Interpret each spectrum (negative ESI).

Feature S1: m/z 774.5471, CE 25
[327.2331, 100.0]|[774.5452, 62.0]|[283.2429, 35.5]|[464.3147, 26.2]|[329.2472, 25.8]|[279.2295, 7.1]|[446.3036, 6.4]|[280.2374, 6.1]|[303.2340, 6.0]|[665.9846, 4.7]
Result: A weak lead: PE O-40:7, C45H78NO7P, [M-H]-. Observed at 10.2 min.
Fragment ions: 283.2429 C21H31-; 327.2331 C22H31O2-; 446.3036 C23H45NO5P-; 464.3147 C23H47NO6P-; 774.5452 precursor

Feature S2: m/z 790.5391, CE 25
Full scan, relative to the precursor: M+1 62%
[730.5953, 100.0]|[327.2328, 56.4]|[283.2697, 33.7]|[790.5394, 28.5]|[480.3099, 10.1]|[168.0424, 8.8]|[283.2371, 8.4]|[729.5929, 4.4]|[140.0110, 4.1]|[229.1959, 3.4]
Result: Ion formula C45H77NO8P-; adduct and structure open. Some main peaks are unassigned, so the spectrum may be mixed. Observed at 10.3 min.

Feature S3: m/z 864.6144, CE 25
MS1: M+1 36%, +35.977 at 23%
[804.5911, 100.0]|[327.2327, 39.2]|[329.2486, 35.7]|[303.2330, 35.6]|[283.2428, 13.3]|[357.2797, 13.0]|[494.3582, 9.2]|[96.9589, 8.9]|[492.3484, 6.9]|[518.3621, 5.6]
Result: C49H87NO9P-; most likely C48H86NO7P as [M+HCOO]-. No structure assigned. Observed at 10.3 min.
Fragment ions: 283.2428 C21H31-; 303.2330 C20H31O2-; 327.2327 C22H31O2-; 329.2486 C22H33O2-; 357.2797 C24H37O2-; 518.3621 C27H53NO6P-; 804.5911 C47H83NO7P-

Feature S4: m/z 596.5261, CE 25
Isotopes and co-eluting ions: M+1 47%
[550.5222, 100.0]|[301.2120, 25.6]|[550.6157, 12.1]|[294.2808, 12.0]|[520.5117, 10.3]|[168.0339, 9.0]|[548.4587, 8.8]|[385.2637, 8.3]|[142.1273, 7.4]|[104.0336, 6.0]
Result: Ion formula C36H70NO5-; adduct and structure open. A better scan would help confirm this. Observed at 10.4 min.

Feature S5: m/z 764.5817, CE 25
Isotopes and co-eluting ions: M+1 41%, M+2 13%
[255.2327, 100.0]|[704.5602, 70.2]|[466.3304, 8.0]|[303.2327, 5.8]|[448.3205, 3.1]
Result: C41H83NO9P-; most likely C40H82NO7P as [M+HCOO]-. No structure assigned. Likely class: Glycerophospholipids. Observed at 10.4 min.
Fragment ions: 255.2327 C16H31O2-; 303.2327 C20H31O2-; 466.3304 C23H49NO6P-; 704.5602 C39H79NO7P-

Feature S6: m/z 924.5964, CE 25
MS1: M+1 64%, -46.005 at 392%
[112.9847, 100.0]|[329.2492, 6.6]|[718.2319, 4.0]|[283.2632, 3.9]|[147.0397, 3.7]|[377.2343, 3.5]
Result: Ion formula probably C50H87NO12P-. Another ion of the same compound would help confirm this. Some main peaks are unassigned, so the spectrum may be mixed. Observed at 10.5 min.

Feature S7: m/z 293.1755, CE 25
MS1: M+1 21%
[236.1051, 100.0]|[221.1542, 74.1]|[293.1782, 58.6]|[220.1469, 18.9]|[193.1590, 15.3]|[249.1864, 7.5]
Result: Formula candidates: C17H25O4- (score 0.85, explains 100%). Assuming C17H25O4-: fragments: 249.1864 C16H25O2-, 221.1542 C14H21O2-, 193.1590 C13H21O-. Observed at 10.5 min.

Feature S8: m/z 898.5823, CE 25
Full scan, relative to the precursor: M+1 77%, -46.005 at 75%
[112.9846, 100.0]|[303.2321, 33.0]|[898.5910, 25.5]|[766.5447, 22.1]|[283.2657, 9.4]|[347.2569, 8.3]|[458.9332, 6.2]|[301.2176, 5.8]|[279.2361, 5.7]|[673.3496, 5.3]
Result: Ion formula C48H85NO12P-; adduct and structure open. A better scan would help confirm this. Some main peaks are unassigned, so the spectrum may be mixed. Observed at 10.5 min.

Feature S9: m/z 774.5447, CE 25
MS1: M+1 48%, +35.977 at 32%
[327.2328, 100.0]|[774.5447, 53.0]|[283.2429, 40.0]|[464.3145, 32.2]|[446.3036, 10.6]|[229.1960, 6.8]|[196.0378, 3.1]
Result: A weak lead: PE O-40:7, C45H78NO7P, [M-H]-. Observed at 10.5 min.
Fragment ions: 229.1960 C17H25-; 283.2429 C21H31-; 327.2328 C22H31O2-; 446.3036 C23H45NO5P-; 464.3145 C23H47NO6P-; 774.5447 precursor

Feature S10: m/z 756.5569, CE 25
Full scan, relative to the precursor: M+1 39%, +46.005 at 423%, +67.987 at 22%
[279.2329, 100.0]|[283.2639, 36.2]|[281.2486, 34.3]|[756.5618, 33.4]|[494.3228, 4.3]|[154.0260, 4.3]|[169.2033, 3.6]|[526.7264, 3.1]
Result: C42H79NO8P-; most likely C42H80NO8P as [M-H]-. No structure assigned. Observed at 10.5 min.
Fragment ions: 279.2329 C18H31O2-; 281.2486 C18H33O2-; 283.2639 C18H35O2-; 756.5618 precursor
Ranked candidates for C42H80NO8P [M-H]-: PE-NMe(18:2(9Z,12Z)/18:0), CCCCCC=CCC=CCCCCCCCC(=O)OCC(COP(=O)(O)OCCNC)OC(=O)CCCCCCCCCCCCCCCCC 0.30; something else 0.70

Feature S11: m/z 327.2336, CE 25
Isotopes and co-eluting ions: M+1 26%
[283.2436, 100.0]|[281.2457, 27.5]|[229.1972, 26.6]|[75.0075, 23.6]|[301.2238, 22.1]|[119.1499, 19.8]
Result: Formula candidates: C22H31O2- (score 0.26, explains 29%). Mass differences fit CO2 to 283.2436. Observed at 10.5 min.

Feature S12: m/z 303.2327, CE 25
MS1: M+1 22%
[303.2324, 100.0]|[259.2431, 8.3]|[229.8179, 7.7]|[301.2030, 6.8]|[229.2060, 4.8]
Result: Ion formula probably C20H31O2-. May be an in-source fragment. Observed at 10.5 min.

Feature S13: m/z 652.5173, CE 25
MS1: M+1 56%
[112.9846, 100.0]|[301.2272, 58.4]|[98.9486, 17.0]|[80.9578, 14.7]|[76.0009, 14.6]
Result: Likely inorganic or metal-containing ion. Observed at 10.6 min.

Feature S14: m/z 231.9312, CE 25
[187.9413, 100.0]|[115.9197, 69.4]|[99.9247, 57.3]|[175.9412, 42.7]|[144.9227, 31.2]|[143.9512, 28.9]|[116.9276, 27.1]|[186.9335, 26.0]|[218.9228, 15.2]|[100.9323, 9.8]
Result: Likely inorganic or metal-containing ion. Observed at 10.6 min.

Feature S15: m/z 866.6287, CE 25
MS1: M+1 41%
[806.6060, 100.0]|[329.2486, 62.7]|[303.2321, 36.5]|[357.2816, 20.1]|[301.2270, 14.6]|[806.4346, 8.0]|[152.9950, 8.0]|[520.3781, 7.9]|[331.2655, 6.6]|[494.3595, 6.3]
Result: A weak lead: PC O-40:5, C48H88NO7P, [M+HCOO]-. Observed at 10.6 min.
Fragment ions: 152.9950 C3H6O5P-; 303.2321 C20H31O2-; 329.2486 C22H33O2-; 520.3781 C27H55NO6P-; 806.6060 C47H85NO7P-

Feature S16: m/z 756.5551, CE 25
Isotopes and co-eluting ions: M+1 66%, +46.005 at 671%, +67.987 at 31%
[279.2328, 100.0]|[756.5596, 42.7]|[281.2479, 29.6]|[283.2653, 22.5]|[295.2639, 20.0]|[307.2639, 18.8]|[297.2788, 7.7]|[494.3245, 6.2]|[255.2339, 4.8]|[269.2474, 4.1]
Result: C42H79NO8P-; most likely C42H80NO8P as [M-H]-. No structure assigned. Likely class: Glycerophospholipids. Observed at 10.6 min.
Fragment ions: 269.2474 C17H33O2-; 279.2328 C18H31O2-; 281.2479 C18H33O2-; 295.2639 C19H35O2-; 297.2788 C19H37O2-; 307.2639 C20H35O2-; 494.3245 C24H49NO7P-; 756.5596 precursor

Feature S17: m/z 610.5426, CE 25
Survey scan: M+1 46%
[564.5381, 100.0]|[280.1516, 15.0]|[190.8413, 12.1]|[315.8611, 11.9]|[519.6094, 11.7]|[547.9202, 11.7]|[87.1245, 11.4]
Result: Ion formula C37H72NO5-; adduct and structure open. Observed at 10.6 min.

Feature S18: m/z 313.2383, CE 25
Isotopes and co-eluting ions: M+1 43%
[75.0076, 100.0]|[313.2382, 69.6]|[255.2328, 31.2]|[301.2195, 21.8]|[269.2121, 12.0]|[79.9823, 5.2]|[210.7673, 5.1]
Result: C18H33O4-; most likely C18H34O4 as [M-H]-. No structure assigned. Observed at 10.6 min.

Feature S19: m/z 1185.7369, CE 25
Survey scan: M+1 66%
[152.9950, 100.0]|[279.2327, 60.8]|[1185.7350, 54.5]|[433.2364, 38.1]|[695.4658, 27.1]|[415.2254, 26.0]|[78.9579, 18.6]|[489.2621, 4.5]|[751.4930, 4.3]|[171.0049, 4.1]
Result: C63H111O16P2-; most likely C63H112O16P2 as [M-H]-. No structure assigned. Observed at 10.7 min.
Fragment ions: 152.9950 C3H6O5P-; 279.2327 C18H31O2-; 415.2254 C21H36O6P-; 433.2364 C21H38O7P-; 489.2621 C24H42O8P-; 695.4658 C39H68O8P-; 751.4930 C42H72O9P-; 1185.7350 precursor
Ranked candidates for C63H112O16P2 [M-H]-: CCCCCC=CCC=CCCCCCCCC(=O)OCC(O)COP(=O)(O)OCC(O)COP(=O)(O)OCC(COC(=O)CCCCCCCC=CCC=CCCCCC)OC(=O)CCCCCCCC=CCC=CCCCCC 0.43; 1,2,2'-trilinoleoyl-,1'-monolysocardiolipin, CCCCCC=CCC=CCCCCCCCC(=O)OCC(COP(=O)(O)OCC(O)COP(=O)(O)OCC(CO)OC(=O)CCCCCCCC=CCC=CCCCCC)OC(=O)CCCCCCCC=CCC=CCCCCC 0.15; something else 0.42

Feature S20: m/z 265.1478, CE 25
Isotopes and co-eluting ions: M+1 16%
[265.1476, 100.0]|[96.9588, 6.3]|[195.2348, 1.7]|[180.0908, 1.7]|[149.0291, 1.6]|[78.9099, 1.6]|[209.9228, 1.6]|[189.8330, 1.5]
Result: Likely inorganic or metal-containing ion. A better scan would help confirm this. Observed at 10.7 min.

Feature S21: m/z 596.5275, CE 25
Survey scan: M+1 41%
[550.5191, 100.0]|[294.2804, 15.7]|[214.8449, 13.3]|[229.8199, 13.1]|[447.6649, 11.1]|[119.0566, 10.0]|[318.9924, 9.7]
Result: Ion formula probably C36H70NO5-. Observed at 10.7 min.
Fragment ions: 294.2804 C19H36NO-; 550.5191 C35H68NO3-

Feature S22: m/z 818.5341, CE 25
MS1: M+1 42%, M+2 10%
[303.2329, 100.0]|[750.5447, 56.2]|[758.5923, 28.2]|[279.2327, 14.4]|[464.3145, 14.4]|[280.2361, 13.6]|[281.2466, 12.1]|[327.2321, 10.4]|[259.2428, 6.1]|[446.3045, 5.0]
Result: Probably PE O-38:5, C43H78NO7P, as [M-H+HCOONa]-. Another ion of the same compound would help confirm this. Observed at 10.8 min.
Fragment ions: 259.2428 C19H31-; 279.2327 C18H31O2-; 281.2466 C16H34NaO2-; 303.2329 C20H31O2-; 327.2321 C22H31O2-; 750.5447 C43H77NO7P-

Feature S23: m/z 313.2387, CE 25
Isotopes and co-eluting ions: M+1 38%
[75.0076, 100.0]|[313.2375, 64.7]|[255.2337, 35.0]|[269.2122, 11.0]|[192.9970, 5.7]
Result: C18H33O4-; most likely C18H34O4 as [M-H]-. No structure assigned. Observed at 10.8 min.

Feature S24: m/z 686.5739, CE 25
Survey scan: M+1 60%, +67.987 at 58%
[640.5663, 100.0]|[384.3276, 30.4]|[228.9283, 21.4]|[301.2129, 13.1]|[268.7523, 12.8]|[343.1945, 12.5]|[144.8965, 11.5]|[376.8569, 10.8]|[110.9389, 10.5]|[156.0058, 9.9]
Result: Ion formula probably C43H76NO5-. Observed at 10.8 min.
Fragment ions: 384.3276 C26H42NO-; 640.5663 C42H74NO3-

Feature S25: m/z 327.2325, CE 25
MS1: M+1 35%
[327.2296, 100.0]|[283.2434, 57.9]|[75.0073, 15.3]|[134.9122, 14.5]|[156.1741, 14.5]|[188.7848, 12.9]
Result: Formula candidates: C22H31O2- (score 0.23, explains 33%). Mass differences fit CO2 to 283.2434. Observed at 10.8 min.

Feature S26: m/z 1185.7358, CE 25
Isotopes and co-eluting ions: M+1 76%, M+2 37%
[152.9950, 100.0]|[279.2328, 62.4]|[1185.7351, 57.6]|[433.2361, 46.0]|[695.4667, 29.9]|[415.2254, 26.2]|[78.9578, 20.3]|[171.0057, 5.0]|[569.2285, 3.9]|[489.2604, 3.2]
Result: C63H111O16P2-; most likely C63H112O16P2 as [M-H]-. No structure assigned. Likely class: Glycerophospholipids. Observed at 10.8 min.
Fragment ions: 152.9950 C3H6O5P-; 171.0057 C3H8O6P-; 279.2328 C18H31O2-; 415.2254 C21H36O6P-; 433.2361 C21H38O7P-; 695.4667 C39H68O8P-; 1185.7351 precursor
Ranked candidates for C63H112O16P2 [M-H]-: CCCCCC=CCC=CCCCCCCCC(=O)OCC(O)COP(=O)(O)OCC(O)COP(=O)(O)OCC(COC(=O)CCCCCCCC=CCC=CCCCCC)OC(=O)CCCCCCCC=CCC=CCCCCC 0.43; 1,2,2'-trilinoleoyl-,1'-monolysocardiolipin, CCCCCC=CCC=CCCCCCCCC(=O)OCC(COP(=O)(O)OCC(O)COP(=O)(O)OCC(CO)OC(=O)CCCCCCCC=CCC=CCCCCC)OC(=O)CCCCCCCC=CCC=CCCCCC 0.15; something else 0.42

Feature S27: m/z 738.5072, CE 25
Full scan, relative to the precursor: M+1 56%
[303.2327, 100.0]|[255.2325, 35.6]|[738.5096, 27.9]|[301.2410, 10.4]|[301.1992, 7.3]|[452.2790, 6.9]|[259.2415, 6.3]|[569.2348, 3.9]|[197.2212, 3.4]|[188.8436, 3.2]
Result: C41H73NO8P-; most likely C41H74NO8P as [M-H]-. No structure assigned. Observed at 10.9 min.
Fragment ions: 255.2325 C16H31O2-; 301.2410 C20H31NO-•; 303.2327 C20H31O2-; 452.2790 C21H43NO7P-; 738.5096 precursor

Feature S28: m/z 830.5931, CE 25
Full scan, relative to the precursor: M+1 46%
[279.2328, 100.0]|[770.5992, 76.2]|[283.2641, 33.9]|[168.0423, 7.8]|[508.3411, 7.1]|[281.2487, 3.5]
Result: A weak lead: PC 36:2, C44H84NO8P, [M+HCOO]-. Observed at 10.9 min.
Fragment ions: 168.0423 C4H11NO4P-; 279.2328 C18H31O2-; 283.2641 C18H35O2-; 508.3411 C25H51NO7P-

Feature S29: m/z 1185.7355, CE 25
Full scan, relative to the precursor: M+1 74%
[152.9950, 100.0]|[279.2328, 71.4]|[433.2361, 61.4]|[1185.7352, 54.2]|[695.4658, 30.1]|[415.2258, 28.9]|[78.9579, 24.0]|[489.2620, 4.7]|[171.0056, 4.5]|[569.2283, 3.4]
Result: C63H111O16P2-; most likely C63H112O16P2 as [M-H]-. No structure assigned. Observed at 10.9 min.
Fragment ions: 152.9950 C3H6O5P-; 171.0056 C3H8O6P-; 279.2328 C18H31O2-; 415.2258 C21H36O6P-; 433.2361 C21H38O7P-; 489.2620 C24H42O8P-; 695.4658 C39H68O8P-; 1185.7352 precursor
Ranked candidates for C63H112O16P2 [M-H]-: CCCCCC=CCC=CCCCCCCCC(=O)OCC(O)COP(=O)(O)OCC(O)COP(=O)(O)OCC(COC(=O)CCCCCCCC=CCC=CCCCCC)OC(=O)CCCCCCCC=CCC=CCCCCC 0.43; 1,2,2'-trilinoleoyl-,1'-monolysocardiolipin, CCCCCC=CCC=CCCCCCCCC(=O)OCC(COP(=O)(O)OCC(O)COP(=O)(O)OCC(CO)OC(=O)CCCCCCCC=CCC=CCCCCC)OC(=O)CCCCCCCC=CCC=CCCCCC 0.15; something else 0.42

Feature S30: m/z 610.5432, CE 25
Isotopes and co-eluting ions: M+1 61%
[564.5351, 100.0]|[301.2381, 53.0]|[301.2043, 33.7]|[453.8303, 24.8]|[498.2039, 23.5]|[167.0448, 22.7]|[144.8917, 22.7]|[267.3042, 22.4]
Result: Ion formula probably C37H72NO5-. Observed at 10.9 min.
Fragment ions: 301.2381 C17H33O4-; 564.5351 C36H70NO3-

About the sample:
Species: Mus musculus
Mass spectrometer: Thermo Q Exactive Plus Orbitrap
Study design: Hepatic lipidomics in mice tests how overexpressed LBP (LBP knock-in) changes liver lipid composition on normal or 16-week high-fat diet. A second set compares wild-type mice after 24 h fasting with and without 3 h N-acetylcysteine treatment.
Sample: material: liver; treatment: 24 h fasting then N-acetylcysteine; time: 3 h NAC; genotype: wild type; method: negative mode, reversed phase C18
Project: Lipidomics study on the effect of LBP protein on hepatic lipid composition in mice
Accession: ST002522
